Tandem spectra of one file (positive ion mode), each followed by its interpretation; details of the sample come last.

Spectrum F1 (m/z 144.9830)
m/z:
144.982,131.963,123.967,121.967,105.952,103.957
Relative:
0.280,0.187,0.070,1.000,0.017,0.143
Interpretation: Ion formula probably C5H2N2NaS+. The call may need more than this one scan. Much of the strong signal is not assigned to this ion. Retention time: 11.7 min.

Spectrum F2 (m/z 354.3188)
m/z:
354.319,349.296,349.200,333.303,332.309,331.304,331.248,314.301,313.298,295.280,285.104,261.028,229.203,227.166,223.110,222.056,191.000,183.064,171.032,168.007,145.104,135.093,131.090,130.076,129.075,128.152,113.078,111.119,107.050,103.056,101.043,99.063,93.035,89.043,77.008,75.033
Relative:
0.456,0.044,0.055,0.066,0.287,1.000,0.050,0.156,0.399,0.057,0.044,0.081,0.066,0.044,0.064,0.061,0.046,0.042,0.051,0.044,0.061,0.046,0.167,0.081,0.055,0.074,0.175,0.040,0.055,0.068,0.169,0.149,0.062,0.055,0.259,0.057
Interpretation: Low-mass fragments fit 107.050 C7H7O+, 93.035 C6H5O+. No formula scored well. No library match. Retention time: 11.7 min.

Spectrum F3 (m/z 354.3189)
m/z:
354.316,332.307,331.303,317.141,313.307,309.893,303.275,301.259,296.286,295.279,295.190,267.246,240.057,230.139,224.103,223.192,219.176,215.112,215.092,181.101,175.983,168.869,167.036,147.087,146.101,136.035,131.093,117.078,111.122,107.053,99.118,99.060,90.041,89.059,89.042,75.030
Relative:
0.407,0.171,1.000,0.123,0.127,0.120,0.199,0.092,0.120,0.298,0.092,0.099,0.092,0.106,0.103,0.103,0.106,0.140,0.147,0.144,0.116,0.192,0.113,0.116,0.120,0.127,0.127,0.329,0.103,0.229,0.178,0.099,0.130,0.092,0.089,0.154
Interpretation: Low-mass fragments fit 99.118 C7H15+, 89.059 C4H9O2+. No formula scored well. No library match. Retention time: 11.7 min.

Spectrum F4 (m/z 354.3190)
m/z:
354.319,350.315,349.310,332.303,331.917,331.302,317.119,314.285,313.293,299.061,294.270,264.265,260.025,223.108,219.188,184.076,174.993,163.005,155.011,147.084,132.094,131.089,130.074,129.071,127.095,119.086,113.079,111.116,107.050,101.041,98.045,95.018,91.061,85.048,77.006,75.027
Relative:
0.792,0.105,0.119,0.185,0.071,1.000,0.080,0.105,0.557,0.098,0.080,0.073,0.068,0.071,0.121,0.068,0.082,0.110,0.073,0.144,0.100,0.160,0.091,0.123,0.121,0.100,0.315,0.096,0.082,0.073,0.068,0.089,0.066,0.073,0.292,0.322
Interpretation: Low-mass fragments fit 129.071 C10H9+, 119.086 C9H11+. No formula scored well. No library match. Retention time: 11.8 min.

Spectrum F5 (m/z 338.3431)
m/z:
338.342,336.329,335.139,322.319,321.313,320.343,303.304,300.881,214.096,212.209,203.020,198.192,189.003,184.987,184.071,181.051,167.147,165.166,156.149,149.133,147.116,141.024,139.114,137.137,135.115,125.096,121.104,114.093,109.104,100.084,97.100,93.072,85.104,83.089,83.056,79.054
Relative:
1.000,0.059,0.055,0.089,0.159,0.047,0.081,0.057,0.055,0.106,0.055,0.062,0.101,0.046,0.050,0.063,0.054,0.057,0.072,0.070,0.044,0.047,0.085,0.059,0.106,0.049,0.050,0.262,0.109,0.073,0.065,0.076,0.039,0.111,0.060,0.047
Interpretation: Likely the lipid FA 22:1 amide (C22H43NO, [M+H]+). Retention time: 11.9 min.

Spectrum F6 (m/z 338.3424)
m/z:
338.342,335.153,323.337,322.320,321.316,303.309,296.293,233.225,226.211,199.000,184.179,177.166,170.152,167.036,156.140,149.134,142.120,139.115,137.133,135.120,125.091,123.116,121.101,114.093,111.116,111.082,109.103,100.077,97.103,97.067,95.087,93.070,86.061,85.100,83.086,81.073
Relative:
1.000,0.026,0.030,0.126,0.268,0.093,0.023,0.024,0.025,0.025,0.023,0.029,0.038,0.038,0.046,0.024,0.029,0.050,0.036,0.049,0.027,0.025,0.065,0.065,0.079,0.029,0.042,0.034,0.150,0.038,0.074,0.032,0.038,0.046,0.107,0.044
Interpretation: The ion is C22H44NO+. This scan alone may not settle the call. Retention time: 12.0 min.

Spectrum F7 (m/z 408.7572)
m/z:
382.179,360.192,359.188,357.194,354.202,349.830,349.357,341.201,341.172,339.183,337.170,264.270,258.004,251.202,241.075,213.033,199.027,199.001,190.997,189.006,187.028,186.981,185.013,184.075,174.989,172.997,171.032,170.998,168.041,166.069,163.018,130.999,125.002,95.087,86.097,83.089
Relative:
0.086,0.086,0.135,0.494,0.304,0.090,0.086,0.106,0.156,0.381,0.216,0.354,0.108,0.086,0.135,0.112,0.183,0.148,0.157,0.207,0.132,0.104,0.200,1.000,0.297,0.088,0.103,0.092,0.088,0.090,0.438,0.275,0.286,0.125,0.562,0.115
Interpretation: Low-mass fragments fit 95.087 C7H11+, 86.097 C5H12N+. No formula scored well. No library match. Retention time: 12.0 min.

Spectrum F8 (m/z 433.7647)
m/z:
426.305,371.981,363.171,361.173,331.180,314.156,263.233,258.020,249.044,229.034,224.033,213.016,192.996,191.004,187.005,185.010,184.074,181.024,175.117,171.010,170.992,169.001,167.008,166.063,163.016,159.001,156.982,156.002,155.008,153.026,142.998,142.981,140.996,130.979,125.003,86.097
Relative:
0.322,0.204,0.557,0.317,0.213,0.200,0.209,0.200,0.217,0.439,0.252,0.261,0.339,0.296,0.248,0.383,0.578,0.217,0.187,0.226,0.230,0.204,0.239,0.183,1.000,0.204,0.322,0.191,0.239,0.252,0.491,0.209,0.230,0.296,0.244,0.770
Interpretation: Low-mass fragments fit 142.998 C5H3O5+, 86.097 C5H12N+. No formula scored well. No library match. Retention time: 12.1 min.

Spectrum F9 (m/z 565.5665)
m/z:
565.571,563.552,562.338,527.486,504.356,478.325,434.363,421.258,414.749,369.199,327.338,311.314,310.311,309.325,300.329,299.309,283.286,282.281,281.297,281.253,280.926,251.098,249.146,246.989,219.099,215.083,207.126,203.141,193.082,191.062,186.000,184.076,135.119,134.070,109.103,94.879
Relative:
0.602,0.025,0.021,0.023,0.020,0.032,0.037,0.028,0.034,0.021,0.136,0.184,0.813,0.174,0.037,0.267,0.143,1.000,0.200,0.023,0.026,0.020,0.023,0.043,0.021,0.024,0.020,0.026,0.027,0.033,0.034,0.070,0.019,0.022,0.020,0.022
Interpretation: Likely N-[2-(hexadecanoylamino)ethyl]octadecanamide, CCCCCCCCCCCCCCCCCC(=O)NCCNC(=O)CCCCCCCCCCCCCCC or a close isomer (C36H72N2O2, [M+H]+). Retention time: 12.3 min.
Fragment ions: 281.297: C18H37N2+ | 282.281: C18H36NO+ | 299.309: C18H39N2O+ | 310.311: C20H40NO+ | 327.338: C20H43N2O+ | 565.571: C36H73N2O2+ (precursor)
Candidates for C36H72N2O2 [M+H]+, with the chance of each: N-[2-(hexadecanoylamino)ethyl]octadecanamide, CCCCCCCCCCCCCCCCCC(=O)NCCNC(=O)CCCCCCCCCCCCCCC (0.72) | something else (0.28)

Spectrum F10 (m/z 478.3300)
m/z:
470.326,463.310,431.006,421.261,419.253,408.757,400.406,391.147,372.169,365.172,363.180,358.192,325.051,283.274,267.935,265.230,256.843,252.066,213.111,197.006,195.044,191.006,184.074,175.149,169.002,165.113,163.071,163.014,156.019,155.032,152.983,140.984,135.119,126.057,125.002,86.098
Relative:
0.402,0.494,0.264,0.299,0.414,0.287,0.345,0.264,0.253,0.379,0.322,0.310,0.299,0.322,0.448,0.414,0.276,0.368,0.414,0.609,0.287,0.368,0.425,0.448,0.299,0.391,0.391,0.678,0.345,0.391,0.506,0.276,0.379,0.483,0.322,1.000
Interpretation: Ion formula probably C24H49NO6P+. Retention time: 12.3 min.

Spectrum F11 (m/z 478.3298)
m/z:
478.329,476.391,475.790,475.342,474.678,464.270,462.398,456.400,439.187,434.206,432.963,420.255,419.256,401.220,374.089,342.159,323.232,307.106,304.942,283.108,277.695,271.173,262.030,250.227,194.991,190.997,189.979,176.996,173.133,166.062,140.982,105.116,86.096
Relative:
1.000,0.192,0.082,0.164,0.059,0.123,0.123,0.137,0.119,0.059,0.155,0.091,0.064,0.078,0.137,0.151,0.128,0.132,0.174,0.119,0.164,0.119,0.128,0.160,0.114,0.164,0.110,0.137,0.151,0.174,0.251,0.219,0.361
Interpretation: Ion formula probably C24H49NO6P+. Retention time: 12.3 min.

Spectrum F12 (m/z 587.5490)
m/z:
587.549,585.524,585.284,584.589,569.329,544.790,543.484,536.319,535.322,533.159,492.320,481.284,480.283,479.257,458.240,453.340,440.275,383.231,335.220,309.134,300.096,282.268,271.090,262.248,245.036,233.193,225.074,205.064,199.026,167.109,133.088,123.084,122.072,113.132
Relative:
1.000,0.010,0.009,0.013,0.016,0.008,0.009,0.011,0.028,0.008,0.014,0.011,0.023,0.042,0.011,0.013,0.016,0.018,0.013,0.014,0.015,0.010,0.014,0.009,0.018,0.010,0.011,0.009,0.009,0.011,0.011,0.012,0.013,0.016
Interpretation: The ion is C36H72N2NaO2+. This ion alone may not settle the call. Retention time: 12.3 min.

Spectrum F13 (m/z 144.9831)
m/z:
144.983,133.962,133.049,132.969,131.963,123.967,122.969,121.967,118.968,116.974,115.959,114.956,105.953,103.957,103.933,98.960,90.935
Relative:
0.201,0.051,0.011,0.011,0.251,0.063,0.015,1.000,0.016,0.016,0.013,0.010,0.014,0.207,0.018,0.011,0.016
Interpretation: Likely inorganic or metal-containing ion. Retention time: 12.4 min.

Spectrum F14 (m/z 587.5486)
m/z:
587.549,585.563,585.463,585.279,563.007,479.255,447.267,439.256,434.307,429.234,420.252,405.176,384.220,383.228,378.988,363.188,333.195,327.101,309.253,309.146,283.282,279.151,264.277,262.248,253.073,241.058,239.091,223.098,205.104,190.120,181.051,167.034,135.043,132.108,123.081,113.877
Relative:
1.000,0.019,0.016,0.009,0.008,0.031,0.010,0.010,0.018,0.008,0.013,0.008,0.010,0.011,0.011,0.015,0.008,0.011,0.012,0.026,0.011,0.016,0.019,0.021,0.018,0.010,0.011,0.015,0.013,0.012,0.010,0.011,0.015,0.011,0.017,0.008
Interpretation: The ion is C36H72N2NaO2+. This ion alone may not settle the call. Retention time: 12.4 min.

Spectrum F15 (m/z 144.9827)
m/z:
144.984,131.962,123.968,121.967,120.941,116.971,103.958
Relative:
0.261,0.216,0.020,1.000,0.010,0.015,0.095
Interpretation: Likely inorganic or metal-containing ion. Retention time: 12.4 min.

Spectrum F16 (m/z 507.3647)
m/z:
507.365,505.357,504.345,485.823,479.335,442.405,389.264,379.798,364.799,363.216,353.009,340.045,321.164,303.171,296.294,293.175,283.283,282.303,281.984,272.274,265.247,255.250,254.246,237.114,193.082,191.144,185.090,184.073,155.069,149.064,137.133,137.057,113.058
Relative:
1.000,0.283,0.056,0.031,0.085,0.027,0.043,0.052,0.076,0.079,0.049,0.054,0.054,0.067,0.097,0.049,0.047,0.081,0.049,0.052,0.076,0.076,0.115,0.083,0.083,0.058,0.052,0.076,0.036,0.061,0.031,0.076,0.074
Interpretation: Mass differences fit C2H4 to 479.335. Low-mass fragments fit 137.133 C10H17+. No formula scored well. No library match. Retention time: 12.4 min.

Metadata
Organism: Mus musculus
Instrument: maXis 4G
Preparation in this study: Plasma extracted with 100% methanol, lyophilized, resuspended in 50:50 methanol:water; undiluted and 10x dilution injected; LC-MS/MS on maXis 4G qTOF.
Run details: dose: undiluted; setting: specific-pathogen-free; extract: methanol; material: portal vein blood plasma
Data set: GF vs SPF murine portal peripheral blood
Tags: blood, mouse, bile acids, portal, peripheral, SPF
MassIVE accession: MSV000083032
